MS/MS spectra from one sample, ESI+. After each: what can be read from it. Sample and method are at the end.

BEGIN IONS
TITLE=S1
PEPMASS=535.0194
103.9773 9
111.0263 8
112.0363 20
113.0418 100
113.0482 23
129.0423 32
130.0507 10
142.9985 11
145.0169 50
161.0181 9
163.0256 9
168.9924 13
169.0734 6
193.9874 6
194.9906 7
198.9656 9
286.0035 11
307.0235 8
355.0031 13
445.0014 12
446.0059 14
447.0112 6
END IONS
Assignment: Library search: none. No confident formula. Low-mass fragments fit 142.9985 C5H3O5+, 130.0507 C5H8NO3+. RT = 0.3 min Collision energy 20.

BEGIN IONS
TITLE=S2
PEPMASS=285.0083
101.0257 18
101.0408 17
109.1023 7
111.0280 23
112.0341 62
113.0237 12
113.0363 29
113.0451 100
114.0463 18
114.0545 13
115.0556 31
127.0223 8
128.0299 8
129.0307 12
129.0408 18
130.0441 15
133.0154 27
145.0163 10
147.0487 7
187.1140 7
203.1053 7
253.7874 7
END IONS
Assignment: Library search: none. No confident formula. Low-mass fragments fit 113.0237 C5H5O3+. RT = 0.4 min Collision energy 20.

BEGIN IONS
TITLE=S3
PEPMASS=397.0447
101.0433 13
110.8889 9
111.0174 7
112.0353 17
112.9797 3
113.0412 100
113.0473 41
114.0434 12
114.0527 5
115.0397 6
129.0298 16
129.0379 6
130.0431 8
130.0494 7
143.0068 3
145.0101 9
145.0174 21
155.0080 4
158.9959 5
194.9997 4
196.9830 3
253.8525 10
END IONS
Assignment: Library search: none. Candidate ion formulas, none certain: C14H13N4O8S+ 0.30. Low-mass fragments fit 130.0494 C5H8NO3+, 115.0397 C5H7O3+. RT = 0.4 min Collision energy 20.

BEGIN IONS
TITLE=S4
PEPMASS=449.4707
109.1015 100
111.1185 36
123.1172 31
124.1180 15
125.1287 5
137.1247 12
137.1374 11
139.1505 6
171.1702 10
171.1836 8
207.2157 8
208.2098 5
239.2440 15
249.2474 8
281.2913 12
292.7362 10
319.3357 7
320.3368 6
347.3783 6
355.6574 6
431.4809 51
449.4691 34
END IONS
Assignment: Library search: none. No confident formula. Low-mass fragments fit 123.1172 C9H15+, 109.1015 C8H13+. RT = 4.7 min Collision energy 20.

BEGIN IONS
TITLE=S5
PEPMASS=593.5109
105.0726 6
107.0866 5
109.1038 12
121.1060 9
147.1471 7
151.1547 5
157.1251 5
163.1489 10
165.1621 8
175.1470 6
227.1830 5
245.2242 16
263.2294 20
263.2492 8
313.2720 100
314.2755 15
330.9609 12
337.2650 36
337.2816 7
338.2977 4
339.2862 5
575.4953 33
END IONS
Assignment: Best ion formula, uncertain: C37H69O5+. RT = 5.1 min Collision energy 20.

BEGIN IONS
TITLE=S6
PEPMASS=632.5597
119.0845 2
124.0799 3
129.0928 2
136.0759 34 C8H10NO+
137.0801 1
138.0913 2
152.0638 12
152.0796 5
153.0163 3
153.0754 2
264.2667 3
269.2104 1
361.6937 2
378.4321 2
614.5497 98 C40H72NO3+
615.5197 6
615.5549 45
615.5781 12
616.5526 19
616.6291 2
617.5599 3
632.5630 100 C40H74NO4+ precursor
END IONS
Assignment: Best ion formula, uncertain: C40H74NO4+. Estimated probability 0.55. RT = 6.4 min Collision energy 20.
Ranked candidates for C40H73NO4 [M+H]+: CCCCCCCCCCCCCCCCCCCCCCCCCCCCCCCC(=O)NCC(O)c1ccc(O)c(O)c1 (in silico) 11%; not listed 89%

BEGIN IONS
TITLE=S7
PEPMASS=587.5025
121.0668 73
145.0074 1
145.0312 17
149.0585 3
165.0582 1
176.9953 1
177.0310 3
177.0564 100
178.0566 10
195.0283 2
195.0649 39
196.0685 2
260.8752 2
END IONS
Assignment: Best ion formula, uncertain: C38H67O4+. This scan alone may not settle the call. RT = 6.5 min Collision energy 20.

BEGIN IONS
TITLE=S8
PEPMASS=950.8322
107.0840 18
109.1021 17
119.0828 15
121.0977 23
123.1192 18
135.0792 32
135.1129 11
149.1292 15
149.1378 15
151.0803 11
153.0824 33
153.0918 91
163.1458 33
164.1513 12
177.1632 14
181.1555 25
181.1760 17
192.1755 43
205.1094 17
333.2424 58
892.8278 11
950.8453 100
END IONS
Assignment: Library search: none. No confident formula. Low-mass fragments fit 109.1021 C8H13+. RT = 8.7 min Collision energy 20.

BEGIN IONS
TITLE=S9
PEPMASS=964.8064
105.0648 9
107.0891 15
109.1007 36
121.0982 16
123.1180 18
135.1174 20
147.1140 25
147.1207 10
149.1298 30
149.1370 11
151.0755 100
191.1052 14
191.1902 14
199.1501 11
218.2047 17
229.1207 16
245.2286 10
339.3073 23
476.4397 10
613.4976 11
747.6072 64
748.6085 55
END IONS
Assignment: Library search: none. No confident formula. Low-mass fragments fit 135.1174 C10H15+, 123.1180 C9H15+, 109.1007 C8H13+, 105.0648 C3H9N2O2+. RT = 8.8 min Collision energy 20.

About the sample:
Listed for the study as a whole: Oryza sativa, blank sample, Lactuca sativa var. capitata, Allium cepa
Mass spectrometer: Waters Xevo G2 Q-Tof
Sample: growth med: soil (promix and vermiculite); organism: Allium cepa; cultivar: Focus; tissue: leaf, stem
Project: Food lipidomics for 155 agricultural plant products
